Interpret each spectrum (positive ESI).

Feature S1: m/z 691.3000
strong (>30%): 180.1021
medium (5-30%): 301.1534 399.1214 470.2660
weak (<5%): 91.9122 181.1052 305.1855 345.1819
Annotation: Candidate ion formulas, none certain: C37H47N4O5S2+ 0.09. Retention 229 s.

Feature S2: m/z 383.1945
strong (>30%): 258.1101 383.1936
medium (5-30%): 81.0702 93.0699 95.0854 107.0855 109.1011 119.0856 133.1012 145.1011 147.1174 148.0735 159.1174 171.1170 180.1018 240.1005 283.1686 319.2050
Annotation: Low-mass fragments fit 171.1170 C13H15+, 159.1174 C12H15+, 147.1174 C11H15+, 145.1011 C11H13+, 133.1012 C10H13+, 119.0856 C9H11+, 109.1011 C8H13+, 107.0855 C8H11+, 95.0854 C7H11+, 93.0699 C7H9+, 81.0702 C6H9+. Retention 244 s.

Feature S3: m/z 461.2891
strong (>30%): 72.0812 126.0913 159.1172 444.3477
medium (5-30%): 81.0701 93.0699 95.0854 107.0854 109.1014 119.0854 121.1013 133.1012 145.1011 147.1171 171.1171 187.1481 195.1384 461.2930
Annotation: Low-mass fragments fit 171.1171 C13H15+, 159.1172 C12H15+, 147.1171 C11H15+, 145.1011 C11H13+, 133.1012 C10H13+, 126.0913 C7H12NO+, 121.1013 C9H13+, 119.0854 C9H11+, 109.1014 C8H13+, 107.0854 C8H11+, 95.0854 C7H11+, 93.0699 C7H9+, 81.0701 C6H9+, 72.0812 C4H10N+. Retention 244 s.

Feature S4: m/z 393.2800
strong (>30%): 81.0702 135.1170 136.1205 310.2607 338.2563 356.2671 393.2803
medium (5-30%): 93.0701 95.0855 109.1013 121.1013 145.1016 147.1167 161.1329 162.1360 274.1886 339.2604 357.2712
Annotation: Low-mass fragments fit 161.1329 C12H17+, 147.1167 C11H15+, 145.1016 C11H13+, 135.1170 C10H15+, 121.1013 C9H13+, 109.1013 C8H13+, 95.0855 C7H11+, 93.0701 C7H9+, 81.0702 C6H9+. Retention 262 s.

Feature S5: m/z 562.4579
strong (>30%): 100.0758 [C5H10NO+] 562.4556 [C33H60N3O4+ (precursor)]
medium (5-30%): 105.0924 168.1011 [C9H14NO2+] 400.7084 414.3380 [C27H44NO2+] 544.4462 [C33H58N3O3+ (loss of H2O)]
Annotation: [M+H]+ of C33H59N3O4; probably N-acetyl-spermidine-CDCA, CC(=O)NCCCCNCCCNC(=O)CCC(C)C1CCC2C3C(O)CC4CC(O)CCC4(C)C3CCC12C or a near isomer. Class: Steroids and steroid derivatives. Confidence 0.80. Retention 273 s.
Possible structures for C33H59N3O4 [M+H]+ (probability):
  N-acetyl-spermidine-CDCA, CC(=O)NCCCCNCCCNC(=O)CCC(C)C1CCC2C3C(O)CC4CC(O)CCC4(C)C3CCC12C: 23%
  CC(=O)NCCCCNCCCNC(=O)CCC(C)C1CCC2C3CCC4CC(O)CCC4(C)C3CC(O)C12C: 22%
  CC(=O)NCCCCNCCCNC(=O)CCC(C)C1CCC2C3CC(O)C4CC(O)CCC4(C)C3CCC12C: 22%
  none of these: 33%

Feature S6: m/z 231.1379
strong (>30%): 231.1384 [C15H19O2+ (precursor)]
medium (5-30%): 57.0341 [C3H5O+] 62.0608 81.0704 [C6H9+] 93.0705 [C7H9+] 139.0759 [C8H11O2+ (loss of C7H8)] 145.1015 [C11H13+ (loss of C4H6O2)] 170.1083 [C13H14+•] 175.1116 [C12H15O+ (loss of C3H4O)] 185.1330 [C14H17+ (loss of CH2O2)] 189.0923 189.1284 [C13H17O+ (loss of C2H2O)] 202.0992 [C13H14O2+•] 203.1063 [C13H15O2+ (loss of C2H4)] 203.1437 [C14H19O+ (loss of CO)] 212.2385 213.1284 [C15H17O+ (loss of H2O)] 216.1157 [C14H16O2+•]
Annotation: Ion formula C15H19O2+; adduct and structure open. Confidence 1.00. Retention 304 s.

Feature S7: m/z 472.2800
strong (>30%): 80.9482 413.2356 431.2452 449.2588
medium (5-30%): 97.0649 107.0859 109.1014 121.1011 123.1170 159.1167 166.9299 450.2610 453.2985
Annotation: Low-mass fragments fit 159.1167 C12H15+, 123.1170 C9H15+, 121.1011 C9H13+, 109.1014 C8H13+, 107.0859 C8H11+, 97.0649 C6H9O+. Retention 310 s.

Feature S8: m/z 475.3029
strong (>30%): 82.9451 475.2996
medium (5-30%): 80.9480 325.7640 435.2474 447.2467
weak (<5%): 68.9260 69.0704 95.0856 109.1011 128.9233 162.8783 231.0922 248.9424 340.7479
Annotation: Low-mass fragments fit 109.1011 C8H13+, 95.0856 C7H11+, 69.0704 C5H9+. Retention 320 s.

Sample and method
Organism: Rattus norvegicus
Acquired on: Q Exactive
Preparation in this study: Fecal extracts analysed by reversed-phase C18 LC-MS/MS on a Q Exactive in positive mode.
Material: feces
Treatment: prebiotic diet
Setting: chronic disruption of rhythms
Data set: ONR Primary - Rat - fecal
Tags: ONR, Stool, metabolomics, sleep, GNPS
Accession: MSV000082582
